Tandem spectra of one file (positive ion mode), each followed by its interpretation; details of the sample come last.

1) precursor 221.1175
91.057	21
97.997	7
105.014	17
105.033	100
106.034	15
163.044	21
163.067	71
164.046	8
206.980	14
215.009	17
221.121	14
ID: Ion formula C13H17O3+; adduct and structure open. A better scan would help confirm this. Some main peaks are unassigned, so the spectrum may be mixed. Eluted at 6.1 min.

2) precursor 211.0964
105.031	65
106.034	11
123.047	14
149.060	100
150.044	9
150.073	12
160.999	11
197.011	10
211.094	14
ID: Ion formula C11H15O4+; adduct and structure open. A better scan would help confirm this. Eluted at 6.2 min.

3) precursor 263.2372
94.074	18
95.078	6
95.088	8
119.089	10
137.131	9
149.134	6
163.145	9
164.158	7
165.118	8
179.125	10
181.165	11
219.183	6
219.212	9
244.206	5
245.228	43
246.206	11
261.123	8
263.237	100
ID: Ion formula C18H31O+; adduct and structure open. Eluted at 6.2 min.

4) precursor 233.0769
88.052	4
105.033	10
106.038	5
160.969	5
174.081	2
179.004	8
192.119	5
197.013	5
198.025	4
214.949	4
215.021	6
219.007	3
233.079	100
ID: Ion formula C11H14NaO4+; adduct and structure open. Another ion of the same compound would help confirm this. Eluted at 6.2 min.

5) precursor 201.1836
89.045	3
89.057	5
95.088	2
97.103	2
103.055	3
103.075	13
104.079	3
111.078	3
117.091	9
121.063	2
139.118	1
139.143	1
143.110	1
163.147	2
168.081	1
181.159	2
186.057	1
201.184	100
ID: Ion C12H25O2+, likely [M+H]+ of C12H24O2; structure open. Eluted at 6.2 min.

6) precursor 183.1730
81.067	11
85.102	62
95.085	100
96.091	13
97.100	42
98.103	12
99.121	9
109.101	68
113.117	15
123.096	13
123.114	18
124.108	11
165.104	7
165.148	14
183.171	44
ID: Ion C12H23O+, likely [M+H-H2O]+ of C12H24O2; structure open. A better scan would help confirm this. Eluted at 6.2 min.
Possible structures for C12H24O2 [M+H-H2O]+ (probability): Dodecanoic acid, CCCCCCCCCCCC(=O)O 0.23 | something else 0.77
Fragment ions: m/z 85.102 C6H13+ loss of C6H10O | m/z 95.085 C7H11+ loss of C5H12O | m/z 97.100 C7H13+ loss of C5H10O | m/z 109.101 C8H13+ loss of C4H10O

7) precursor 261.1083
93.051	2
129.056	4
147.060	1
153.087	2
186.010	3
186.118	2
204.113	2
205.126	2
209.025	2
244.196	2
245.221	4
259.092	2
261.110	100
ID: Ion formula probably C13H18NaO4+. Another ion of the same compound would help confirm this. Eluted at 6.2 min.

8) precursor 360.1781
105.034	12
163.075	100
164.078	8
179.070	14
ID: Tentatively Di(propylene glycol) dibenzoate, CC(COCC(C)OC(=O)c1ccccc1)OC(=O)c1ccccc1 (C20H22O5, [M+NH4]+). Likely class: Benzene and substituted derivatives. Eluted at 6.2 min.
Possible structures for C20H22O5 [M+NH4]+ (probability): Di(propylene glycol) dibenzoate, CC(COCC(C)OC(=O)c1ccccc1)OC(=O)c1ccccc1 0.60 | 2-(2-benzoyloxypropoxy)propyl benzoate, CC(COC(=O)c1ccccc1)OCC(C)OC(=O)c1ccccc1 0.14 | 2-(1-benzoyloxypropan-2-yloxy)propyl benzoate, CC(COC(=O)c1ccccc1)OC(C)COC(=O)c1ccccc1 0.06 | 3-(3-benzoyloxypropoxy)propyl benzoate, O=C(OCCCOCCCOC(=O)c1ccccc1)c1ccccc1 0.04 | something else 0.16
Fragment ions: m/z 105.034 C7H5O+ | m/z 163.075 C10H11O2+ loss of C10H15NO3 | m/z 179.070 C10H11O3+ loss of C10H15NO2

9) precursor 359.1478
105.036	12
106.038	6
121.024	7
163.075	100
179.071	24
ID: Ion formula C20H23O6+; adduct and structure open. A better scan would help confirm this. Eluted at 6.3 min.
Fragment ions: m/z 163.075 C10H11O2+ loss of C10H12O4 | m/z 179.071 C10H11O3+ loss of C10H12O3

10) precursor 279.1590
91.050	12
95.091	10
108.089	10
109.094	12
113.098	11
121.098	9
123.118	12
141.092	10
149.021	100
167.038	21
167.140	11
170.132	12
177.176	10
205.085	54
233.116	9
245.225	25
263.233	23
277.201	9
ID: Ion formula C16H23O4+; adduct and structure open. Some main peaks are unassigned, so the spectrum may be mixed. Eluted at 6.3 min.

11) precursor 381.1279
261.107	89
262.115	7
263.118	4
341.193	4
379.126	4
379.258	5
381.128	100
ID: Ion formula probably C20H22NaO6+. A better scan would help confirm this. Eluted at 6.3 min.
Fragment ions: m/z 261.107 C13H18NaO4+ loss of C7H4O2

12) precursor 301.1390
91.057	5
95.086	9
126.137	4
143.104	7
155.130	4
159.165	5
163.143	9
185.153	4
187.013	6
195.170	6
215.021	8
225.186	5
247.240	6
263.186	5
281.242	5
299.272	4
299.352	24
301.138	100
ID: Ion formula probably C16H22NaO4+. A better scan would help confirm this. Eluted at 6.3 min.

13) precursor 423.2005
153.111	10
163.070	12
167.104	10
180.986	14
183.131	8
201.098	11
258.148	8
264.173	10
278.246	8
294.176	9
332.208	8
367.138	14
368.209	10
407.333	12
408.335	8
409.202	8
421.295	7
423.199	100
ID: Ion formula C20H32NaO8+; adduct and structure open. Another ion of the same compound would help confirm this. Eluted at 6.3 min.

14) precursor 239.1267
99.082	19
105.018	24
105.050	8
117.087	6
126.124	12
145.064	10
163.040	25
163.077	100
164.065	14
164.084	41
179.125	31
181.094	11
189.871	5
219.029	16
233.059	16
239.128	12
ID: Ion C13H19O4+, likely [M+H]+ of C13H18O4; structure open. Likely class: Benzene and substituted derivatives. A better scan would help confirm this. Eluted at 6.4 min.
Possible structures for C13H18O4 [M+H]+ (probability): 1-(2-hydroxypropoxy)propan-2-yl benzoate, CC(O)COCC(C)OC(=O)c1ccccc1 0.30 | 3-(3-hydroxypropoxy)propyl benzoate, O=C(OCCCOCCCO)c1ccccc1 0.11 | 2-(2-hydroxypropoxy)propyl benzoate, CC(O)COC(C)COC(=O)c1ccccc1 0.05 | 1-(1-hydroxypropan-2-yloxy)propan-2-yl benzoate, CC(CO)OCC(C)OC(=O)c1ccccc1 0.05 | 2-(1-hydroxypropan-2-yloxy)propyl benzoate, CC(CO)OC(C)COC(=O)c1ccccc1 0.03 | something else 0.46
Fragment ions: m/z 99.082 C6H11O+ loss of C7H8O3 | m/z 105.018 C3H5O4+ loss of C10H14 | m/z 145.064 C10H9O+ loss of C3H10O3 | m/z 163.077 C10H11O2+ loss of C3H8O2 | m/z 239.128 C13H19O4+ precursor

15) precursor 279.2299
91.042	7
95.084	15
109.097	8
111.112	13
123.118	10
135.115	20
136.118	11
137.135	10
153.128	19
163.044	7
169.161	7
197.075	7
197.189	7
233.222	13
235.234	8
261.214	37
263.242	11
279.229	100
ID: Ion formula C18H31O2+; adduct and structure open. A better scan would help confirm this. Eluted at 6.4 min.

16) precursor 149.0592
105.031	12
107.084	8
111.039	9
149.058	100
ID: Ion formula probably C9H9O2+. Eluted at 6.6 min.

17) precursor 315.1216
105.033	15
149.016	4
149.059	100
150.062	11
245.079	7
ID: Likely Diethylene glycol dibenzoate, O=C(OCCOCCOC(=O)c1ccccc1)c1ccccc1 (C18H18O5, [M+H]+). A better scan would help confirm this. Eluted at 6.6 min.
Possible structures for C18H18O5 [M+H]+ (probability): Diethylene glycol dibenzoate, O=C(OCCOCCOC(=O)c1ccccc1)c1ccccc1 0.87 | something else 0.13
Fragment ions: m/z 105.033 C7H5O+ benzoyl | m/z 149.059 C9H9O2+ (*CCOC(=O)c1ccccc1) | m/z 245.079 C14H13O4+ loss of C4H6O

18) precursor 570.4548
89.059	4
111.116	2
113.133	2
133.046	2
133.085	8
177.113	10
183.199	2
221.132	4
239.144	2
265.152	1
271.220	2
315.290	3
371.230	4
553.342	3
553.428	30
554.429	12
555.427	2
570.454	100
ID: Ion formula C29H64NO9+; adduct and structure open. Likely class: Organooxygen compounds. A better scan would help confirm this. Eluted at 6.6 min.
Fragment ions: m/z 89.059 C4H9O2+ | m/z 111.116 C8H15+ | m/z 113.133 C8H17+ | m/z 133.085 C6H13O3+ | m/z 177.113 C8H17O4+ | m/z 221.132 C17H17+ | m/z 239.144 C17H19O+ | m/z 371.230 C16H35O9+ loss of C13H29N | m/z 553.428 C29H61O9+ loss of NH3 | m/z 570.454 C29H64NO9+ precursor

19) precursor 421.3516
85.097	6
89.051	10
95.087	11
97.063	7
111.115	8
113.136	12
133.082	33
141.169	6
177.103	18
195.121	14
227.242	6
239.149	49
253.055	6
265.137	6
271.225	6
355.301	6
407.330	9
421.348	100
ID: Ion formula C23H49O6+; adduct and structure open. A better scan would help confirm this. Eluted at 6.6 min.

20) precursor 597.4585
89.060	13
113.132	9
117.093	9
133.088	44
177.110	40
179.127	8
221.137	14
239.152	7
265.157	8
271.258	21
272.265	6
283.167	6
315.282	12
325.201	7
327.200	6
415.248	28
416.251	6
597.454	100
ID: Ion formula probably C31H65O10+. A better scan would help confirm this. Some main peaks are unassigned, so the spectrum may be mixed. Eluted at 6.7 min.

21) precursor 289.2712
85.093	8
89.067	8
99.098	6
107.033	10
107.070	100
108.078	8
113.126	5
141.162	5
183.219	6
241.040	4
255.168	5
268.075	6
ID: Ion C17H37O3+, likely [M+H]+ of C17H36O3; structure open. A better scan would help confirm this. Eluted at 6.8 min.
Possible structures for C17H36O3 [M+H]+ (probability): 2-(2-tridecoxyethoxy)ethanol, CCCCCCCCCCCCCOCCOCCO 0.10 | something else 0.90
Fragment ions: m/z 107.070 C4H11O3+ loss of C13H26 | m/z 141.162 C10H21+ loss of C7H16O3

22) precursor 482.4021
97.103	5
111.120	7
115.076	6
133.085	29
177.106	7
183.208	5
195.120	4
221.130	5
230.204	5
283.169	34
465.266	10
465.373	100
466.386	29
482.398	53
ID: Losses from the precursor: NH3 to 465.373. Small ions: 97.103 C7H13+. No formula scored well. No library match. Eluted at 6.8 min.

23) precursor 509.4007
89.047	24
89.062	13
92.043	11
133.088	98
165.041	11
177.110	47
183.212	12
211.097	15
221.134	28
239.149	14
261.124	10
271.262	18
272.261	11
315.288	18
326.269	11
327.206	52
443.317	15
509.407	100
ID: Ion C27H57O8+, likely [M+H]+ of C27H56O8; structure open. A better scan would help confirm this. Eluted at 6.8 min.
Possible structures for C27H56O8 [M+H]+ (probability): CCCCCCCCCCCCCOCCOCCOCCOCCOCCOCCOCCO 0.22 | CC(C)CCCCCCCCCCOCCOCCOCCOCCOCCOCCOCCO 0.09 | something else 0.69
Fragment ions: m/z 165.041 C5H9O6+ | m/z 183.212 C13H27+ | m/z 211.097 C11H15O4+ | m/z 239.149 C10H23O6+ | m/z 271.262 C17H35O2+ | m/z 315.288 C19H39O3+ loss of C8H18O5 | m/z 509.407 C27H57O8+ precursor

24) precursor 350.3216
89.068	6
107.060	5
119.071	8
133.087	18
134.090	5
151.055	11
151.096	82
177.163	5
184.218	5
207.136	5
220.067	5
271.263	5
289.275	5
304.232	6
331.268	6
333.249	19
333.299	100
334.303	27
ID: Ion C19H44NO4+, likely [M+NH4]+ of C19H40O4; structure open. Likely class: Organooxygen compounds. A better scan would help confirm this. Eluted at 6.9 min.
Possible structures for C19H40O4 [M+NH4]+ (probability): 2-[2-(2-tridecoxyethoxy)ethoxy]ethanol, CCCCCCCCCCCCCOCCOCCOCCO 0.40 | 2-[2-[2-(11-methyldodecoxy)ethoxy]ethoxy]ethanol, CC(C)CCCCCCCCCCOCCOCCOCCO 0.06 | something else 0.54
Fragment ions: m/z 119.071 C5H11O3+ | m/z 151.096 C6H15O4+ loss of C13H29N | m/z 177.163 C13H21+ loss of C6H23NO4 | m/z 271.263 C17H35O2+ loss of C2H9NO2 | m/z 289.275 C17H37O3+ loss of C2H7NO | m/z 333.299 C19H41O4+ loss of NH3

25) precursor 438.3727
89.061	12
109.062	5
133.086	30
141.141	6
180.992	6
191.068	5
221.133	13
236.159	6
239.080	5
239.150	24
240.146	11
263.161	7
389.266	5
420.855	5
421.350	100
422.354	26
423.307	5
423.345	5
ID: Ion C23H52NO6+, likely [M+NH4]+ of C23H48O6; structure open. A better scan would help confirm this. Eluted at 6.9 min.
Possible structures for C23H48O6 [M+NH4]+ (probability): 2-[2-[2-[2-(2-tridecoxyethoxy)ethoxy]ethoxy]ethoxy]ethanol, CCCCCCCCCCCCCOCCOCCOCCOCCOCCO 0.09 | CC(C)CCCCCCCCCCOCCOCCOCCOCCOCCO 0.03 | something else 0.88
Fragment ions: m/z 239.150 C10H23O6+ loss of C13H29N | m/z 240.146 C9H22NO6+ loss of C14H30 | m/z 421.350 C23H49O6+ loss of NH3

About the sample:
Source given for the study: environmental samples
Instrument: maXis
Run details: setting: semi-arid steppe facility; method: reverse phase C18, positive ESI, maXis II; treatment: cadaver decomposition; material: soil swab near human cadaver
Study: Postmortem interval prediction using metabolomics - Soil samples during body decomposition
